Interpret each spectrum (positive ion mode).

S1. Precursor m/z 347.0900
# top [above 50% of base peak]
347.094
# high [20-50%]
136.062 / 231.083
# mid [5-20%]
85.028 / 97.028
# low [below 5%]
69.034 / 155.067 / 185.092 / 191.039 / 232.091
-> Fragments with one fitting formula: 85.028 C4H5O2+. RT = 18 s

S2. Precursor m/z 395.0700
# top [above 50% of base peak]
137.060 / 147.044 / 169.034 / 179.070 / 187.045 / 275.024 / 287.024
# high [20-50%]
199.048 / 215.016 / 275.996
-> Candidate ion formulas, none certain: C14H16N2NaO10+ 0.08. RT = 19 s

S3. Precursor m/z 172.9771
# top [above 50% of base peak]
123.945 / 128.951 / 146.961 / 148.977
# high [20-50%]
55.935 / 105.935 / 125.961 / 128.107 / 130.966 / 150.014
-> Reads as iron adduct ion (FeC4H7NO3+). Confidence 0.96. RT = 27 s

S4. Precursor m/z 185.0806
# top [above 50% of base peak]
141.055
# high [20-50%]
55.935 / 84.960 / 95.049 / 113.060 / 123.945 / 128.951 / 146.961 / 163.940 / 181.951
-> Ion C9H13O4+, likely [M+H]+ of C9H12O4; structure open. Some main peaks are unassigned, so the spectrum may be mixed. RT = 28 s

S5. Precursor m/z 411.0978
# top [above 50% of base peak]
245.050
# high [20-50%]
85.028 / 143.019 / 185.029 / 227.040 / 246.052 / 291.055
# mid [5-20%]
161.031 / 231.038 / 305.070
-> Fragments with one fitting formula: 85.028 C4H5O2+. RT = 17 s

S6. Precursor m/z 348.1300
# top [above 50% of base peak]
216.088 [C10H10N5O+ loss of C5H8O4] / 348.130 [precursor]
# high [20-50%]
303.107 [C14H15N4O4+ loss of CH3NO]
# mid [5-20%]
97.029 [C5H5O2+] / 136.063 / 167.072 / 168.068 / 203.096 / 217.092 / 225.075
-> Likely Kinetin Riboside, OCC1OC(n2cnc3c(NCc4ccco4)ncnc32)C(O)C1O or a close isomer (C15H17N5O5, [M+H]+). Confidence 0.77. RT = 26 s.
Chance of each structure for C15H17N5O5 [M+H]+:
  Kinetin Riboside, OCC1OC(n2cnc3c(NCc4ccco4)ncnc32)C(O)C1O 0.37
  none of these 0.63

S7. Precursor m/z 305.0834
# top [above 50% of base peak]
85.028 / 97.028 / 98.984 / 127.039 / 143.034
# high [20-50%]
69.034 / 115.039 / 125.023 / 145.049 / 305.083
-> Fragments with one fitting formula: 115.039 C5H7O3+, 85.028 C4H5O2+. RT = 20 s

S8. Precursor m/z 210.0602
# top [above 50% of base peak]
87.044 [C4H7O2+ loss of C2H5NO5] / 126.055
# high [20-50%]
85.028 [C4H5O2+ loss of C2H7NO5] / 129.018 [C5H5O4+ loss of CH7NO3] / 147.029 [C5H7O5+ loss of CH5NO2] / 157.013 [C6H5O5+ loss of 2 H2O + NH3]
# mid [5-20%]
97.028 [C5H5O2+ loss of CH7NO5] / 139.003 / 167.070 / 194.081
-> Ion C6H12NO7+, likely [M+NH4]+ of C6H8O7; structure open. Confidence 0.97. RT = 21 s.
Chance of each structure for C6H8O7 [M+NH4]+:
  Citric acid, O=C(O)CC(O)(CC(=O)O)C(=O)O 0.49
  3,5,6-trihydroxy-4-oxooxane-2-carboxylic acid, O=C1C(O)C(O)OC(C(=O)O)C1O 0.04
  Glucaro-1,4-lactone, O=C1OC(C(O)C(=O)O)C(O)C1O 0.04
  2-(dioxiran-3-ylmethyl)-2-hydroxybutanedioic acid, O=C(O)CC(O)(CC1OO1)C(=O)O 0.03
  none of these 0.40

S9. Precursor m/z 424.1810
# top [above 50% of base peak]
167.070 [C9H11O3+] / 177.055 [C10H9O3+] / 209.081 [C11H13O4+] / 227.091 [C11H15O5+ loss of C6H15NO6]
# mid [5-20%]
85.028 [C4H5O2+] / 132.102 / 149.060 [C9H9O2+] / 168.074 / 210.084 / 228.095
-> [M+NH4]+ of C17H26O11; a weak lead is COc1cc(C(O)C(CO)OC2OC(CO)C(O)C(O)C2O)cc(OC)c1O or something close to it. Confidence 0.51. RT = 21 s.
Chance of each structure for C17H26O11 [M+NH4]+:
  COc1cc(C(O)C(O)CO)cc(OC)c1OC1OC(CO)C(O)C(O)C1O 0.15
  COc1cc(C(O)C(CO)OC2OC(CO)C(O)C(O)C2O)cc(OC)c1O 0.13
  COc1cc(C(OC2OC(CO)C(O)C(O)C2O)C(O)CO)cc(OC)c1O 0.12
  COc1cc(C(O)C(O)COC2OC(CO)C(O)C(O)C2O)cc(OC)c1O 0.03
  none of these 0.57

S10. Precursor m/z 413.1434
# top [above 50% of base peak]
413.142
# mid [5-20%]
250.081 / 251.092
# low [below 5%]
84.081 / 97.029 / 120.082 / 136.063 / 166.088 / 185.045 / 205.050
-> Precursor loses C6H10O5 to 251.092. Fragments with one fitting formula: 97.029 C5H5O2+, 84.081 C5H10N+. RT = 25 s

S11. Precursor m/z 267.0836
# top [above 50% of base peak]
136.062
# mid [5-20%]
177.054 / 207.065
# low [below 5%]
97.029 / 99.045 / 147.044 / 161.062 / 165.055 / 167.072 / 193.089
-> The ion is C11H16NaO6+. Another ion of the same compound would help confirm this. Some main peaks are unassigned, so the spectrum may be mixed. RT = 26 s

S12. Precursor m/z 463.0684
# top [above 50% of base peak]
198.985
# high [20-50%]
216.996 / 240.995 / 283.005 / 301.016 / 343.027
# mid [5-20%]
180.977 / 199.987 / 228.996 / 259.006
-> Precursor loses C6H10O5 to 301.016, C6H12O6 to 283.005. RT = 18 s

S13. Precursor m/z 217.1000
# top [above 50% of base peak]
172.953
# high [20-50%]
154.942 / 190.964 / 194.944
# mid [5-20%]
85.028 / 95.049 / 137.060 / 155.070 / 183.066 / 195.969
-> Fragments with one fitting formula: 85.028 C4H5O2+. RT = 29 s

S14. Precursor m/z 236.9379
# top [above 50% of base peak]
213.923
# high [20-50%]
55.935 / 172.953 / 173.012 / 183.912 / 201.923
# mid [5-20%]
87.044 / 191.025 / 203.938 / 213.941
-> No annotation. RT = 27 s

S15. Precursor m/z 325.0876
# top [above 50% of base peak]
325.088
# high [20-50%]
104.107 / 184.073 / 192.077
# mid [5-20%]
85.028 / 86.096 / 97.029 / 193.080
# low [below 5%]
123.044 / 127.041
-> Fragments with one fitting formula: 104.107 C5H14NO+, 97.029 C5H5O2+, 86.096 C5H12N+, 85.028 C4H5O2+. Possible markers: 104.107 (choline). RT = 26 s

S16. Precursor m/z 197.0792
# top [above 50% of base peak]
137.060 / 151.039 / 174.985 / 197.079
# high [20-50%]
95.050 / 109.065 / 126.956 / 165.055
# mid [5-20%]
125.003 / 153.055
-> Not annotated. RT = 28 s

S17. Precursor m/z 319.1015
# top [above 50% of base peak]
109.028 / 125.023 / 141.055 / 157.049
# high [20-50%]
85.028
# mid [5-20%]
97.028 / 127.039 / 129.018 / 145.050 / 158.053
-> Precursor loses C6H10O5 to 157.049. Fragments with one fitting formula: 85.028 C4H5O2+. RT = 24 s

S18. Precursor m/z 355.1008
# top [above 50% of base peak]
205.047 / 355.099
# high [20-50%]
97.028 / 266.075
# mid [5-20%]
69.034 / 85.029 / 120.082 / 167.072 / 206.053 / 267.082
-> Candidate ion formulas, none certain: C10H20N4O8P+ 0.18. Fragments with one fitting formula: 85.029 C4H5O2+. RT = 29 s

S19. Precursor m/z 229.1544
# top [above 50% of base peak]
229.154 [precursor]
# mid [5-20%]
70.065 [C4H8N+ loss of C7H13NO3] / 142.086 [C7H12NO2+ loss of C4H9NO]
# low [below 5%]
58.065 [C3H8N+ loss of C8H13NO3] / 60.081 [C3H10N+ loss of C8H11NO3] / 85.028 [C4H5O2+ loss of C7H16N2O] / 116.070 [C5H10NO2+ loss of C6H11NO] / 124.076 [C7H10NO+ loss of C4H11NO2] / 170.081 [C8H12NO3+ loss of C3H9N] / 213.037
-> [M]+ of C11H21N2O3; best candidate, uncertain: Tmap, CC(C(=O)N1CCCC1C(=O)[O-])[N+](C)(C)C. Class: Carboxylic acids and derivatives. Confidence 0.67. RT = 18 s.
Chance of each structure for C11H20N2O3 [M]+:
  Tmap, CC(C(=O)N1CCCC1C(=O)[O-])[N+](C)(C)C 0.67
  none of these 0.33

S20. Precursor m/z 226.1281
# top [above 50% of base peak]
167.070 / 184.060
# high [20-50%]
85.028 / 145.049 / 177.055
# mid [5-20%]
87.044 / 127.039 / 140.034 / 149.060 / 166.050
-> Ion C8H20NO6+, likely [M+NH4]+ of C8H16O6; structure open. Some main peaks are unassigned, so the spectrum may be mixed. RT = 21 s

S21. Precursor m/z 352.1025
# top [above 50% of base peak]
190.050 [C10H8NO3+ loss of C6H10O5]
# mid [5-20%]
162.055 [C9H8NO2+ loss of C7H10O6] / 191.053 / 220.119
# low [below 5%]
85.029 / 163.059
-> Ion C16H18NO8+, likely [M+H]+ of C16H17NO8; structure open. A better scan would help confirm this. Confidence 0.91. RT = 24 s

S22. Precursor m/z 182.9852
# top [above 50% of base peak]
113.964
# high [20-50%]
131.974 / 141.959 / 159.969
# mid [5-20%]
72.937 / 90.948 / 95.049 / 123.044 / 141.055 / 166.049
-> Likely inorganic or metal-containing ion. A better scan would help confirm this. Confidence 0.78. RT = 26 s

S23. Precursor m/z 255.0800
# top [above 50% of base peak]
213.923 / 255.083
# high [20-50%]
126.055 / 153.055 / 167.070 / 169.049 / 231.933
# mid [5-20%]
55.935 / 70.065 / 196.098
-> Fragments with one fitting formula: 70.065 C4H8N+. Possible markers: 70.065 (proline immonium). RT = 27 s

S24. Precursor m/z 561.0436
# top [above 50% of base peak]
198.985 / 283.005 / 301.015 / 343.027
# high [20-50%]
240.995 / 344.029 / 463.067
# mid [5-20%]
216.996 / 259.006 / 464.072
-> Precursor loses H3PO4 to 463.067. RT = 19 s

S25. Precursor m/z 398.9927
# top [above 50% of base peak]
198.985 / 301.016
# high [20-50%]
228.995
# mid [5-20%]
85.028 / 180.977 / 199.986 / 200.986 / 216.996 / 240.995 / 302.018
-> Precursor loses H3PO4 to 301.016. Fragments with one fitting formula: 85.028 C4H5O2+. RT = 19 s

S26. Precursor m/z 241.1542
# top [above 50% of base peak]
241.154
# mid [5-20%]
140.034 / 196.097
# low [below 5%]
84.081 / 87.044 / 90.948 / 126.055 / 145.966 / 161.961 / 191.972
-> Ion C12H21N2O3+, likely [M+H]+ of C12H20N2O3; structure open. RT = 21 s

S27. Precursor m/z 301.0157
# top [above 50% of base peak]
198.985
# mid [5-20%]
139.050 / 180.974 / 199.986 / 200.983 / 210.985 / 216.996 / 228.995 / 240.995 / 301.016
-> Not annotated. RT = 18 s

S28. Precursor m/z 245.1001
# top [above 50% of base peak]
99.044 [C5H7O2+ loss of C6H10O4] / 153.054 [C8H9O3+ loss of C3H8O3]
# high [20-50%]
75.044 [C3H7O2+ loss of C8H10O4] / 125.060 [C7H9O2+ loss of C4H8O4] / 130.050 / 169.049 [C8H9O4+ loss of C3H8O2] / 213.076 [C10H13O5+ loss of CH4O] / 222.974
# mid [5-20%]
84.044 / 152.047
-> Ion C11H17O6+, likely [M+H]+ of C11H16O6; structure open. A better scan would help confirm this. Confidence 0.89. RT = 24 s

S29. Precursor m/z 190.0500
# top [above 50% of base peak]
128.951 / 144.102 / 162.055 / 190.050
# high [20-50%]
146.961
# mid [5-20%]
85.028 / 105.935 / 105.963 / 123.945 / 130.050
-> Ion C10H8NO3+, likely [M+H]+ of C10H7NO3; structure open. Some main peaks are unassigned, so the spectrum may be mixed. RT = 23 s

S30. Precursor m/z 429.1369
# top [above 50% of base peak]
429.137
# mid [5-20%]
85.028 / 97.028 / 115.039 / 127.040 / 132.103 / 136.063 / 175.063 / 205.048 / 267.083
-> Precursor loses C6H10O5 to 267.083. Fragments with one fitting formula: 115.039 C5H7O3+, 85.028 C4H5O2+. RT = 22 s

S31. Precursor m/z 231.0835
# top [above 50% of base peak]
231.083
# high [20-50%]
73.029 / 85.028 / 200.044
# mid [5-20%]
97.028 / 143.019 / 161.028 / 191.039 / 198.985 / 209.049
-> Fragments with one fitting formula: 73.029 C3H5O2+. RT = 16 s

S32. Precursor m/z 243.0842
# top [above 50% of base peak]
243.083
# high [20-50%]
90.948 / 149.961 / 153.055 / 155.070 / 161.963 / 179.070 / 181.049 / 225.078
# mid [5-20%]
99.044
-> Best ion formula, uncertain: C9H16NaO6+. Another ion of the same compound would help confirm this. RT = 27 s

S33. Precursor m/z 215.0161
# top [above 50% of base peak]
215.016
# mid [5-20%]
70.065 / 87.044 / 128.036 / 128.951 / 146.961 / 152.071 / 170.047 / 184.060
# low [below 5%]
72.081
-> Fragments with one fitting formula: 87.044 C4H7O2+. RT = 20 s

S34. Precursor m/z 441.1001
# top [above 50% of base peak]
85.028 [C4H5O2+] / 98.984 [H4O4P+] / 145.049 [C6H9O4+]
# high [20-50%]
97.028 [C5H5O2+] / 127.039 [C6H7O3+]
# mid [5-20%]
91.039 [C3H7O3+] / 109.028 [C6H5O2+] / 163.060 [C6H11O5+] / 261.036 [C6H14O9P+ loss of C6H12O6] / 345.024 [C9H14O12P+ loss of C3H12O3]
-> Ion C12H26O15P+, likely [M+H]+ of C12H25O15P; structure open. Confidence 0.84. RT = 19 s

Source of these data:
Organism: Homo sapiens
MS platform: Q Exactive
Preparation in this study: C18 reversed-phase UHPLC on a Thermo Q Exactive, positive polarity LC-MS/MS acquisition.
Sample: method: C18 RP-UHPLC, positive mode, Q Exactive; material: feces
Data set: ONR HumanStudy
